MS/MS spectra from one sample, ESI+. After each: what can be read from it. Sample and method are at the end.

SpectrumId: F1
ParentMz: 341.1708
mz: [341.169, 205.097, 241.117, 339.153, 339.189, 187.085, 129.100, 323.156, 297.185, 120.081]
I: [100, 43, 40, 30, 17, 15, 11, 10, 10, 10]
assignment: ["C16H25N2O6+ precursor", "C11H13N2O2+", "C11H17N2O4+", null, null, null, null, null, null, "C8H10N+"]
Ion C16H25N2O6+, likely [M+H]+ of C16H24N2O6; structure open. A better scan would help confirm this. RT = 2.4 min

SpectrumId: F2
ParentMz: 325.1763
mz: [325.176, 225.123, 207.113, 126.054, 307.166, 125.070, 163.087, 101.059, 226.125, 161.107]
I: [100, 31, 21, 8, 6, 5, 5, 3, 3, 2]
assignment: ["C16H25N2O5+ precursor", "C11H17N2O3+", "C11H15N2O2+", "C6H8NO2+", "C16H23N2O4+ (loss of H2O)", "C6H9N2O+", "C9H11N2O+", "C5H9O2+", null, "C10H13N2+"]
Ion formula probably C16H25N2O5+. A better scan would help confirm this. RT = 2.9 min

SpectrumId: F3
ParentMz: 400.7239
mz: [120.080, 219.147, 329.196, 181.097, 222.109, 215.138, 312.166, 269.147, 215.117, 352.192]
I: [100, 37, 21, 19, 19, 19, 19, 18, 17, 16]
Fragments with one fitting formula: 120.080 C8H10N+. No confident formula. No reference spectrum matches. RT = 2.7 min

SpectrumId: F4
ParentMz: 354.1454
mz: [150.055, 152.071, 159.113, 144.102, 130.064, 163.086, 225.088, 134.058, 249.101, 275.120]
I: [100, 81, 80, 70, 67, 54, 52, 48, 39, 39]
Reads as metal adduct ion. RT = 3.1 min

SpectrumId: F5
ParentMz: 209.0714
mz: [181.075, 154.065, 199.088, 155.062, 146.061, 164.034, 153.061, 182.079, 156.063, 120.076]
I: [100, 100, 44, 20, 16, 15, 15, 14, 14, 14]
The ion is C13H9N2O+. A better scan would help confirm this. RT = 3.0 min

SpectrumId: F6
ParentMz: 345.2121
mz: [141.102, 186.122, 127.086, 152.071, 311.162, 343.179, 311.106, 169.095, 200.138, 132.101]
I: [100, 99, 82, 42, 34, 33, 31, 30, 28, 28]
Fragments with one fitting formula: 152.071 C8H10NO2+. No confident formula. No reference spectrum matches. RT = 2.4 min

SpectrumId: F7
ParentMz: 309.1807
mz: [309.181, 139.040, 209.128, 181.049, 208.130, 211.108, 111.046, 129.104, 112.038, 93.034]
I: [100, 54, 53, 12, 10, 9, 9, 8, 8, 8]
assignment: ["C16H25N2O4+ precursor", "C7H7O3+", "C11H17N2O2+", "C9H9O4+", null, "C10H15N2O3+ (loss of C6H10O)", null, null, "C5H6NO2+", "C6H5O+"]
Ion formula probably C16H25N2O4+. RT = 3.0 min

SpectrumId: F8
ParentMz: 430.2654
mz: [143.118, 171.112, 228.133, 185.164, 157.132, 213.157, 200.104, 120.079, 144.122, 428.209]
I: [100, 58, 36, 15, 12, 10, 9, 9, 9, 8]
assignment: ["C7H15N2O+", "C8H15N2O2+", "C10H18N3O3+", "C10H21N2O+", null, null, null, null, null, null]
Ion formula probably C19H36N5O6+. RT = 2.6 min

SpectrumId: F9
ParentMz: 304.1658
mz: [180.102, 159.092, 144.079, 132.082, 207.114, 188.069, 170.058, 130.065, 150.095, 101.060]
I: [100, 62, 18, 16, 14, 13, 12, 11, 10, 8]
assignment: ["C10H14NO2+", "C10H11N2+", null, null, "C11H15N2O2+ (loss of C5H7NO)", null, null, "C9H8N+", null, "C5H9O2+"]
Tentatively Val-trp, CC(C)C(N)C(=O)NC(Cc1c[nH]c2ccccc12)C(=O)O or a related isomer (C16H21N3O3, [M+H]+). Likely class: Carboxylic acids and derivatives. RT = 2.8 min.
Possible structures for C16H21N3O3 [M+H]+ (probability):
tryptophylvaline, CC(C)C(NC(=O)C(N)Cc1c[nH]c2ccccc12)C(=O)O (0.20)
Val-trp, CC(C)C(N)C(=O)NC(Cc1c[nH]c2ccccc12)C(=O)O (0.06)
2-(2-aminopentanoylamino)-3-(1H-indol-3-yl)propanoic acid, CCCC(N)C(=O)NC(Cc1c[nH]c2ccccc12)C(=O)O (0.04)
CCCC(NC(=O)C(N)Cc1c[nH]c2ccccc12)C(=O)O (in silico) (0.03)
none of these (0.67)

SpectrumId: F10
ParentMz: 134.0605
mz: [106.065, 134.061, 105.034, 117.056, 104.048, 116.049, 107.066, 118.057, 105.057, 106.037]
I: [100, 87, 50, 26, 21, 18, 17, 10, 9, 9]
assignment: ["C7H8N+ (loss of CO)", "C8H8NO+ precursor", "C7H5O+ (loss of CH3N)", null, null, "C8H6N+ (loss of H2O)", null, null, null, null]
Ion formula probably C8H8NO+. This spectrum alone may not be enough to confirm it. RT = 2.9 min.
Possible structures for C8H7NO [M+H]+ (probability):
2-Oxindole, O=C1Cc2ccccc2N1 (0.10)
none of these (0.90)

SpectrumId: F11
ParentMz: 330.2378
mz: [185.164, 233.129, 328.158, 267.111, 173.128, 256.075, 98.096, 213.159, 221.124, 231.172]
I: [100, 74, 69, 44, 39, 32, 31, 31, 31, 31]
Ion formula probably C16H32N3O4+. A better scan would help confirm this. Some main peaks are unassigned, so the spectrum may be mixed. RT = 3.0 min

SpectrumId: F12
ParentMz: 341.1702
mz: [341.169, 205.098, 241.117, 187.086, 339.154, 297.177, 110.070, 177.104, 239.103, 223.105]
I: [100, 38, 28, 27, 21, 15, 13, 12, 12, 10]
Ion formula probably C16H25N2O6+. RT = 2.4 min

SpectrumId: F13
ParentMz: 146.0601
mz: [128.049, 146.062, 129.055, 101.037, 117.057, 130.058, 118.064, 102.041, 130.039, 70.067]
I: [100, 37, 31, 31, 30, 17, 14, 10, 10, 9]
assignment: ["C9H6N+ (loss of H2O)", null, null, null, "C8H7N+•", null, null, null, null, null]
The ion is C9H8NO+. Likely class: Isoquinolines and derivatives. A better scan would help confirm this. RT = 2.8 min

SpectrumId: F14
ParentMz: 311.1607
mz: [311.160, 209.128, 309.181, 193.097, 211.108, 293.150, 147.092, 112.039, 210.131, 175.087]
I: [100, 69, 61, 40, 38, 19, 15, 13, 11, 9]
assignment: ["C15H23N2O5+ precursor", "C11H17N2O2+", null, "C10H13N2O2+", "C10H15N2O3+", "C15H21N2O4+ (loss of H2O)", "C9H11N2+", "C5H6NO2+", null, "C10H11N2O+"]
Ion formula probably C15H23N2O5+. A better scan would help confirm this. RT = 2.7 min

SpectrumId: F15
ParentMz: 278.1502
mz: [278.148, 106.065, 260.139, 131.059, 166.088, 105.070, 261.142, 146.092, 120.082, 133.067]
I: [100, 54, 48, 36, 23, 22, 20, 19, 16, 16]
Losses from the precursor: H2O to 260.139. Tentative formulas, best first: C14H20N3O3+ 0.66. If right, neutral C14H19N3O3, [M+H]+. If C14H20N3O3+: main product ions: 260.139 C14H18N3O2+, 146.092 C5H12N3O2+, 131.059 C8H7N2+, 106.065 C7H8N+, 105.070 C8H9+. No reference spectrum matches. RT = 2.8 min

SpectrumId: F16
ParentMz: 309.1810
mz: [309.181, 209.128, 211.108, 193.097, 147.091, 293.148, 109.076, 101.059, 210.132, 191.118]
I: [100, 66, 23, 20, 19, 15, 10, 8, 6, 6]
Tentative formulas, best first: C16H25N2O4+ 0.90. If right, neutral C16H24N2O4, [M+H]+. If C16H25N2O4+: assigned ions: 293.148 C15H21N2O4+, 211.108 C10H15N2O3+, 209.128 C11H17N2O2+, 193.097 C10H13N2O2+, 191.118 C11H15N2O+, 109.076 C6H9N2+, 101.059 C5H9O2+. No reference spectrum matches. RT = 2.8 min

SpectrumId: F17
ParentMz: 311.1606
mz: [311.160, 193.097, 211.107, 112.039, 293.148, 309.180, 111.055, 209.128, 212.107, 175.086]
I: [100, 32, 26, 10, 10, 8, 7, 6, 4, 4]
assignment: ["C15H23N2O5+ precursor", "C10H13N2O2+", "C10H15N2O3+", "C5H6NO2+", "C15H21N2O4+ (loss of H2O)", null, "C5H7N2O+", "C11H17N2O2+", "C14H14NO+ (loss of CH9NO4)", "C10H11N2O+"]
Ion formula probably C15H23N2O5+. RT = 2.7 min

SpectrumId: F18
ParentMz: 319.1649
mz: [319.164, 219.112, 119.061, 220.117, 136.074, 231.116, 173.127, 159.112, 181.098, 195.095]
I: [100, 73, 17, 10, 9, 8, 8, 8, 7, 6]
assignment: ["C17H23N2O4+ precursor", "C12H15N2O2+", "C7H7N2+", null, null, null, "C8H17N2O2+", null, "C9H13N2O2+", null]
Ion C17H23N2O4+, likely [M+H]+ of C17H22N2O4; structure open. RT = 2.6 min

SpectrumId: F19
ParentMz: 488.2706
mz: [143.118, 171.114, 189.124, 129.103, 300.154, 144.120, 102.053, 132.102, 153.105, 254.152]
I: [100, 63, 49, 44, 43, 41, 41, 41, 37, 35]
assignment: ["C7H15N2O+", null, "C8H17N2O3+", "C6H13N2O+", "C13H22N3O5+", null, null, "C6H14NO2+", null, null]
Ion C21H38N5O8+, likely [M+H]+ of C21H37N5O8; structure open. A better scan would help confirm this. RT = 2.9 min

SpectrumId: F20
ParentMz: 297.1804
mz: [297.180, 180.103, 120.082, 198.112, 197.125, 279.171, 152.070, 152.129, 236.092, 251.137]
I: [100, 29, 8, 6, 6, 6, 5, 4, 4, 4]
Ion C15H25N2O4+, likely [M+H]+ of C15H24N2O4; structure open. RT = 2.9 min

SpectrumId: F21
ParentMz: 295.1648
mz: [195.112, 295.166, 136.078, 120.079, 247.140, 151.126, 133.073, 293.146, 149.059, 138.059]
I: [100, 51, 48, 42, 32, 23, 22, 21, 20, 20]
Ion C15H23N2O4+, likely [M+H]+ of C15H22N2O4; structure open. RT = 2.5 min

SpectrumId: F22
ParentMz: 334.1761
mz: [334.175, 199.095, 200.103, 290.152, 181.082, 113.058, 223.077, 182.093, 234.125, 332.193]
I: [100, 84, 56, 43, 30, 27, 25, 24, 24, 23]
Tentative formulas, best first: C17H24N3O4+ 0.29. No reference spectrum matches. RT = 2.8 min

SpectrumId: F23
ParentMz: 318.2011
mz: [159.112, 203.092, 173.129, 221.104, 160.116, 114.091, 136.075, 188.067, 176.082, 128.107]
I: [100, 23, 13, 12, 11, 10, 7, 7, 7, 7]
assignment: ["C7H15N2O2+", "C9H15O5+", "C8H17N2O2+", "C12H15NO3+•", null, "C6H12NO+", "C8H10NO+", "C6H10N3O4+", null, "C7H14NO+"]
Ion formula probably C14H28N3O5+. RT = 2.4 min

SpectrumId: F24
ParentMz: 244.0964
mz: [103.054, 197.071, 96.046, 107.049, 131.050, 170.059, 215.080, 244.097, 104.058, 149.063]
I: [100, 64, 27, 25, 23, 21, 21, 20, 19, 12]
assignment: ["C8H7+", null, null, "C7H7O+", "C9H7O+", "C11H8NO+ (loss of C3H6O2)", null, "C14H14NO3+ precursor", null, null]
Ion C14H14NO3+, likely [M+H]+ of C14H13NO3; structure open. RT = 2.6 min

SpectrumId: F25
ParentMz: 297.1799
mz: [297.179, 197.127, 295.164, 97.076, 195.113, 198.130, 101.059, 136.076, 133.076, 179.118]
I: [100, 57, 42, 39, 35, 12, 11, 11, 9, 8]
assignment: ["C15H25N2O4+ precursor", null, null, "C5H9N2+", "C10H15N2O2+", null, "C5H9O2+", "C8H10NO+", "C8H9N2+", "C10H15N2O+"]
Ion formula probably C15H25N2O4+. A better scan would help confirm this. RT = 2.2 min

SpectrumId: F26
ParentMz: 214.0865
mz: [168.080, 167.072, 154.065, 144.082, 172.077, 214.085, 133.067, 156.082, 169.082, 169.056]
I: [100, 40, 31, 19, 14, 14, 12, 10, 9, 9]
assignment: ["C12H10N+ (loss of CH2O2)", null, "C11H8N+ (loss of C2H4O2)", "C10H10N+ (loss of C3H2O2)", null, "C13H12NO2+ precursor", null, null, null, null]
Ion C13H12NO2+, likely [M+H]+ of C13H11NO2; structure open. RT = 2.6 min

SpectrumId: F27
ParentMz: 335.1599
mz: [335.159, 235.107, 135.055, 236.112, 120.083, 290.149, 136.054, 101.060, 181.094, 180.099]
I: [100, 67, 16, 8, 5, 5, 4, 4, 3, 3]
assignment: ["C17H23N2O5+ precursor", "C12H15N2O3+", "C7H7N2O+", null, null, null, null, "C5H9O2+", null, null]
Ion C17H23N2O5+, likely [M+H]+ of C17H22N2O5; structure open. RT = 2.9 min

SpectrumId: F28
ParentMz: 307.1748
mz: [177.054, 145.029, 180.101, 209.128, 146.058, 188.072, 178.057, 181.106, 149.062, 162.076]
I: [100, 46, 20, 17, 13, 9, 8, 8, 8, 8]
assignment: ["C10H9O3+", "C9H5O2+", "C10H14NO2+", "C11H17N2O2+ (loss of C4H6N2O)", "C7H6N4+•", null, null, null, null, null]
Ion formula probably C15H23N4O3+. This spectrum alone may not be enough to confirm it. RT = 2.9 min.
Possible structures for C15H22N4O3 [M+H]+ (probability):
Feruloyl agmatine, COc1cc(C=CC(=O)NCCCCNC(=N)N)ccc1O (0.36)
COc1cc(C=CC(=O)NC(N)=NCCCCN)ccc1O (0.03)
none of these (0.61)

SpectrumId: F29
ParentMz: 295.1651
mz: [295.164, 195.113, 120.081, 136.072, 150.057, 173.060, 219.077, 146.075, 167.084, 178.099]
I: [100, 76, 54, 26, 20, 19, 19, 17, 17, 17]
Ion formula probably C15H23N2O4+. RT = 2.5 min

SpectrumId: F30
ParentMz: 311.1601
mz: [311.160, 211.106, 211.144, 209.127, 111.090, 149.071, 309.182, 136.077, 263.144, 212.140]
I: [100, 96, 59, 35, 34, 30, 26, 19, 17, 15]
assignment: ["C15H23N2O5+ precursor", "C10H15N2O3+", "C11H19N2O2+", "C11H17N2O2+", null, "C8H9N2O+", null, "C8H10NO+", null, null]
Ion C15H23N2O5+, likely [M+H]+ of C15H22N2O5; structure open. A better scan would help confirm this. RT = 2.6 min

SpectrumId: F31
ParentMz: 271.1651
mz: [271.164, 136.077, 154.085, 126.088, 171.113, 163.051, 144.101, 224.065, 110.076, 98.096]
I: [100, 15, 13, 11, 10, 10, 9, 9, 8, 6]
Ion formula probably C13H23N2O4+. A better scan would help confirm this. RT = 2.3 min

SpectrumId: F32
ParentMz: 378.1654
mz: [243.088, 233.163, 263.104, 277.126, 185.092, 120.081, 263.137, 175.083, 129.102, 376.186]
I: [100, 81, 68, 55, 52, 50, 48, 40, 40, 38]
assignment: ["C11H15O6+", null, "C13H15N2O4+", null, "C8H13N2O3+", "C8H10N+", null, null, "C6H13N2O+", null]
Ion formula probably C18H24N3O6+. A better scan would help confirm this. RT = 3.0 min

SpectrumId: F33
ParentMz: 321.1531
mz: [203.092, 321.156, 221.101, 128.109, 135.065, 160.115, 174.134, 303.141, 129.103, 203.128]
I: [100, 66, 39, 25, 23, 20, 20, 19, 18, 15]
No confident formula. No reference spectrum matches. RT = 2.4 min

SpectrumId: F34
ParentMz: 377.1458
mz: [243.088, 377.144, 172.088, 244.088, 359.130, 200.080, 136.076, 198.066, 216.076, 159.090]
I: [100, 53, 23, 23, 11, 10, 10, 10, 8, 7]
assignment: [null, "C17H21N4O6+ precursor", "C10H10N3+", null, null, "C8H12N2O4+•", "C8H10NO+", "C11H8N3O+", "C11H10N3O2+", null]
[M+H]+ of C17H20N4O6; best candidate, uncertain: Riboflavin, Cc1cc2nc3c(=O)[nH]c(=O)nc-3n(CC(O)C(O)C(O)CO)c2cc1C. Likely class: Pteridines and derivatives. RT = 2.7 min.
Possible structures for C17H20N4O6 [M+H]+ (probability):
Riboflavin, Cc1cc2nc3c(=O)[nH]c(=O)nc-3n(CC(O)C(O)C(O)CO)c2cc1C (0.63)
Cc1cc2nc(-c3nnco3)c(=O)n(CC(O)C(O)C(O)CO)c2cc1C (0.09)
Cc1cc2nc3[nH]c(=O)n(CC(O)C(O)C(O)CO)c(=O)c3nc2cc1C (0.07)
Cc1cccc2c1nc1c(=O)n(C)c(=O)nc-1n2CC(O)C(O)C(O)CO (0.05)
none of these (0.16)

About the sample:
Organism: Homo sapiens
Instrument: maXis
Study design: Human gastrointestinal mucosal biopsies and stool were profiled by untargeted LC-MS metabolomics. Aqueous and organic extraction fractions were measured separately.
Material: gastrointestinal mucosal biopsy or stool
Method: aqueous extract, maXis
Project: Human dataset
MassIVE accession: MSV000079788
